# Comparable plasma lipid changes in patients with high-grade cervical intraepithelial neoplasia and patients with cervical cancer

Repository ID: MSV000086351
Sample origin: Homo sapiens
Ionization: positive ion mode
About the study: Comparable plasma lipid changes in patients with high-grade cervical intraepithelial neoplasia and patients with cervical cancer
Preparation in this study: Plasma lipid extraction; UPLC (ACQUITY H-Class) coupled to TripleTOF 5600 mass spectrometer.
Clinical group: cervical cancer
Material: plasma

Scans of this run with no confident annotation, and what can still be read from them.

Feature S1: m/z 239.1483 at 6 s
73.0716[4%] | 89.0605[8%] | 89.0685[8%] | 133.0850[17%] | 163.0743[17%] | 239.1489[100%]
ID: Peaks explained: 133.0850 C6H13O3+, 89.0605 C4H9O2+. [M+H]+ of C10H22O6, probably pentaethylene glycol, OCCOCCOCCOCCOCCO.

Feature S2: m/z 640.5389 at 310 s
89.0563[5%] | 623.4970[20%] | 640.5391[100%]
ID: Reads as inorganic or metal-containing ion.

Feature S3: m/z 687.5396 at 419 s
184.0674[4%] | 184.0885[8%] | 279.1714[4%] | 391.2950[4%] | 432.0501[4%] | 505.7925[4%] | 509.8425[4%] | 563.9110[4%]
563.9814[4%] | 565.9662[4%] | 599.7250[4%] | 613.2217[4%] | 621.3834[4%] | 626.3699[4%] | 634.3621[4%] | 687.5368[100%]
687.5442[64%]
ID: Tentative composition C38H76N2O6P+. A better scan would help confirm this.

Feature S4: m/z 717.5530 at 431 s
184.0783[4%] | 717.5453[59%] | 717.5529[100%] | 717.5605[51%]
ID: Tentative composition C39H78N2O7P+. A better scan would help confirm this.

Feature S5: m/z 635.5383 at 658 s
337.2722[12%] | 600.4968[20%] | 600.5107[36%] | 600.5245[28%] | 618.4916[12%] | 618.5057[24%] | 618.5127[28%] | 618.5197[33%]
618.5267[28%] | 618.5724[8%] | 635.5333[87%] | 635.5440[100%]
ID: Reads as inorganic or metal-containing ion.
